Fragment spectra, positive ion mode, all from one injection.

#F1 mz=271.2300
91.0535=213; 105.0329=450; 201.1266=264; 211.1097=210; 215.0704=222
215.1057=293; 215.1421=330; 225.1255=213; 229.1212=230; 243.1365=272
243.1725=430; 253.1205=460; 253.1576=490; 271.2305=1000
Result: No formula scored well. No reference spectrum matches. Observed at 10.8 min.

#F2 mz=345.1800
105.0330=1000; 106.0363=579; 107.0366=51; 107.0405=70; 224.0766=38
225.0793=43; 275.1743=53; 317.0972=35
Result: Formula candidates: C19H25N2O4+ (72% of fragment height). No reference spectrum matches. Observed at 10.9 min.

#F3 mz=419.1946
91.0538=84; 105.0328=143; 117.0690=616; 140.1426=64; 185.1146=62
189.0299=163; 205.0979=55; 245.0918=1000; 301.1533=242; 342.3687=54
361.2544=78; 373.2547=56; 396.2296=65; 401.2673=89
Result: By mass alone: 140.1426 C9H18N+, 117.0690 C9H9+, 91.0538 C7H7+. No formula scored well. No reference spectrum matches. Observed at 10.8 min.

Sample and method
Source: Homo sapiens
Acquired on: LTQ Orbitrap Velos
Study design: Lipidomics of primary human airway epithelial cells infected with recombinant icMERS-CoV or mock-treated, sampled over a 0 to 48 h time course. The design compares infected with time-matched mock cells to define the host lipid response.
Extract: MPLEx chloroform/methanol, lipid phase
Time: 48 h
Method: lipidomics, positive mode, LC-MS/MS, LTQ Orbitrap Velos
Material: primary human airway epithelial cells
Treatment: icMERS-CoV infection
Dataset: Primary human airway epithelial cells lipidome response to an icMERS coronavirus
